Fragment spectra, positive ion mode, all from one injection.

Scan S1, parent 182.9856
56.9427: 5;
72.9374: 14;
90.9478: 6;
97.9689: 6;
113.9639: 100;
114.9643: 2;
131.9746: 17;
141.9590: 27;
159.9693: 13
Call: Likely inorganic or metal-containing ion. Elutes at 0.0 min.

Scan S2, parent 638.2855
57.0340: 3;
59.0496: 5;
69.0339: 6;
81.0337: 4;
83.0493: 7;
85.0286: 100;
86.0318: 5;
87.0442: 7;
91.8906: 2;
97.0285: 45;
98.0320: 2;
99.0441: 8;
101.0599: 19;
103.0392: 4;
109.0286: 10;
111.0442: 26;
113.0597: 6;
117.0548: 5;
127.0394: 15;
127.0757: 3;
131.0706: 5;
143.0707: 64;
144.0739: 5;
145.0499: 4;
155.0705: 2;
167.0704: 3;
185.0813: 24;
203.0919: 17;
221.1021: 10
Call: Ion C24H48NO18+, likely [M+NH4]+ of C24H44O18; structure open. Class: Organooxygen compounds. Elutes at 0.6 min.

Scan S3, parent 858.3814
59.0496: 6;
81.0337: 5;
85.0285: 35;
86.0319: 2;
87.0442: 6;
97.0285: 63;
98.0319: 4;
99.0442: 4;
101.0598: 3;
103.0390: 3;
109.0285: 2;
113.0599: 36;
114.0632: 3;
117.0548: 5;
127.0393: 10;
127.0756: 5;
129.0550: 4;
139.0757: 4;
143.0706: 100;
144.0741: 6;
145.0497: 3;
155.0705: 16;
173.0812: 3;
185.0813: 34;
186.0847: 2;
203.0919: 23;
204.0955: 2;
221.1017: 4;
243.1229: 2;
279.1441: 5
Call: Ion formula probably C33H64NO24+. Elutes at 0.6 min.

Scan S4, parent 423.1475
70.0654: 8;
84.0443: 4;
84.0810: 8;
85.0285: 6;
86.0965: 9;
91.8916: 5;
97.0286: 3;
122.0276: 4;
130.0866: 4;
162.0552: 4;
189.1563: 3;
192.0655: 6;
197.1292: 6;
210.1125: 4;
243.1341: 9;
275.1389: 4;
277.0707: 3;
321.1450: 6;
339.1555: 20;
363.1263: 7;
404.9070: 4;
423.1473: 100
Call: Precursor loses C2H4O2 to 363.1263. By mass alone: 130.0866 C6H12NO2+, 86.0965 C5H12N+, 85.0285 C4H5O2+, 84.0810 C5H10N+, 70.0654 C4H8N+. Elutes at 0.7 min.

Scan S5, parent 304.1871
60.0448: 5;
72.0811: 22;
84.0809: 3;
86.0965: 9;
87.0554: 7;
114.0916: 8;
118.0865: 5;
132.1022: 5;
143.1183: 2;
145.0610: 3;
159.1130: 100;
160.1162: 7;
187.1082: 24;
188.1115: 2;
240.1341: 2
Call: [M+H]+ of C13H25N3O5; a weak lead is Ser-Val-Val, CC(C)C(NC(=O)C(NC(=O)C(N)CO)C(C)C)C(=O)O or something close to it. Elutes at 0.8 min.
Ranked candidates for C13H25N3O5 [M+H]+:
Ser-Val-Val, CC(C)C(NC(=O)C(NC(=O)C(N)CO)C(C)C)C(=O)O, p=0.66
other, p=0.34

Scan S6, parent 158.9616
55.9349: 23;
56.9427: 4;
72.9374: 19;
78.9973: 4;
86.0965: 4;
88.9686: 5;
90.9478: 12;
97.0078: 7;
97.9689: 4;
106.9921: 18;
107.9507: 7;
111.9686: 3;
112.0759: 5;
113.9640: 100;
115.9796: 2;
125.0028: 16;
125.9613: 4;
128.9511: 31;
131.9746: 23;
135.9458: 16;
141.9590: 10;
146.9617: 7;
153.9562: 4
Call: Likely inorganic or metal-containing ion. Elutes at 0.9 min.

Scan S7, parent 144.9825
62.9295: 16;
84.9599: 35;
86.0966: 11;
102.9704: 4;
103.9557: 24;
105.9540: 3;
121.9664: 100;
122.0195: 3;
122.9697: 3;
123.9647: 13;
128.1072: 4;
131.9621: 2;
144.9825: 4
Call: Likely inorganic or metal-containing ion. Elutes at 0.9 min.

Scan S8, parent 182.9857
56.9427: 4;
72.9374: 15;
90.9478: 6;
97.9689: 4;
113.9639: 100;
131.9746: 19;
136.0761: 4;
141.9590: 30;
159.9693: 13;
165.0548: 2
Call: Likely inorganic or metal-containing ion. Elutes at 0.9 min.

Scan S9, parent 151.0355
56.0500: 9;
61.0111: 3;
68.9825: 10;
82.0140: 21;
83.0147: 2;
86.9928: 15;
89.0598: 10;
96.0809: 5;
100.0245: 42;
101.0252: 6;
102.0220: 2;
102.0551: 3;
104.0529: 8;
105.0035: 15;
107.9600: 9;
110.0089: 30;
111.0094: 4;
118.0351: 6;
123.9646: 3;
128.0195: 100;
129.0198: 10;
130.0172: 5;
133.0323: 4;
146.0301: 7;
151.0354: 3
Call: Likely magnesium adduct ion: MgC5H7N2O2+. Elutes at 0.9 min.

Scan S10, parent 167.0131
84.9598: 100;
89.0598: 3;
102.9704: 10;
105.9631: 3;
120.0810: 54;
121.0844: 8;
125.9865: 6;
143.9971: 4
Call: Likely calcium adduct ion: CaC5H7N2O2+. Elutes at 0.9 min.

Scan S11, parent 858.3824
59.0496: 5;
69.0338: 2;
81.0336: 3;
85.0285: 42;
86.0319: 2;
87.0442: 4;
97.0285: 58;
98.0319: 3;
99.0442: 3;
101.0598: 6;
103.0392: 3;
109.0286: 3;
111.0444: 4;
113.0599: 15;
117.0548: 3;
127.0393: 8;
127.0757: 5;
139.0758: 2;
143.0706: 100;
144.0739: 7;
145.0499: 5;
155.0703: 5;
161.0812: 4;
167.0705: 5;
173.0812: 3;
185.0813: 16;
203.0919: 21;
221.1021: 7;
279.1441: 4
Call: Ion formula probably C33H64NO24+. Elutes at 1.0 min.

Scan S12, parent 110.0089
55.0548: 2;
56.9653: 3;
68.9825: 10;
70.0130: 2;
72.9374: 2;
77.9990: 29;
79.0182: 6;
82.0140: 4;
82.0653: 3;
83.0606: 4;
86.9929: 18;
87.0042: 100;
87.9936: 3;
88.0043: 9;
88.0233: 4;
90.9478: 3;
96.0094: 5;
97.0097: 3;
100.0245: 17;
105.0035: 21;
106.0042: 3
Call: Likely magnesium adduct ion: MgC3H4NO2+. Elutes at 1.0 min.

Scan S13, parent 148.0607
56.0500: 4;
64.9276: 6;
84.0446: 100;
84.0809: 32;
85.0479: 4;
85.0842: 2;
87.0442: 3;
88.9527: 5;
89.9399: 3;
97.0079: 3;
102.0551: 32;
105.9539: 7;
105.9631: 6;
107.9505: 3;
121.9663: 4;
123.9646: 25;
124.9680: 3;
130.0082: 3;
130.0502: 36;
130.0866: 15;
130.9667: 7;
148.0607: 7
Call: Precursor loses H2O to 130.0502, CH2O2 to 102.0551, CH2O2 + H2O to 84.0446. [M+H]+ of C5H9NO4, probably glutamic acid, NC(CCC(=O)O)C(=O)O. A better scan would help confirm this. Elutes at 1.0 min.
Ranked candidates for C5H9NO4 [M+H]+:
glutamic acid, NC(CCC(=O)O)C(=O)O, p=0.77
other, p=0.23

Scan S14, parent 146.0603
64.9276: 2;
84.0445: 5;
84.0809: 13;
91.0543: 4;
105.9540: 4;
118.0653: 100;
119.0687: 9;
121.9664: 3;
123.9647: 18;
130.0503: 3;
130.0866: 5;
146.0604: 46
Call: Precursor loses CO to 118.0653. Composition C9H8NO+; not identified further. Class: Indoles and derivatives. A better scan would help confirm this. Elutes at 1.0 min.

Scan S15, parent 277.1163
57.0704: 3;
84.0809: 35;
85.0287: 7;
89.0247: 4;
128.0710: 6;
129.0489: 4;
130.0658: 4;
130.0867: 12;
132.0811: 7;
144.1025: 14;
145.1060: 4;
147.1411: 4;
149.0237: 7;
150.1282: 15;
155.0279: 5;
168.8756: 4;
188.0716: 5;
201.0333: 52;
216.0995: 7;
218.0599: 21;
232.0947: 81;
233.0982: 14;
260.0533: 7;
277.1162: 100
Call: Precursor loses CH3NO to 232.0947. Ion formula probably C12H18N2NaO4+. Elutes at 1.0 min.

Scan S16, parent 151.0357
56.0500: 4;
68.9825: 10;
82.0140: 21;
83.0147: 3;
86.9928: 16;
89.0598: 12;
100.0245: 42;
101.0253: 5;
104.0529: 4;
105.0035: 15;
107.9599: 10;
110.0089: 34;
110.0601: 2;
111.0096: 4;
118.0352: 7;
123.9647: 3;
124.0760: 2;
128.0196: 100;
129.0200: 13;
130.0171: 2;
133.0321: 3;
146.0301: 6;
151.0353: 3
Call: Likely magnesium adduct ion: MgC5H7N2O2+. Elutes at 1.1 min.

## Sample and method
Source: Homo sapiens
MS platform: Q Exactive
Preparation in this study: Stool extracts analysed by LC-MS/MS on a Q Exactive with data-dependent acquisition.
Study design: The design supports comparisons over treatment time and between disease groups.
Sample: clinical group: Crohn's disease; time: week 14; material: feces
Data set: Untargeted Metabolomics Samples UCSD
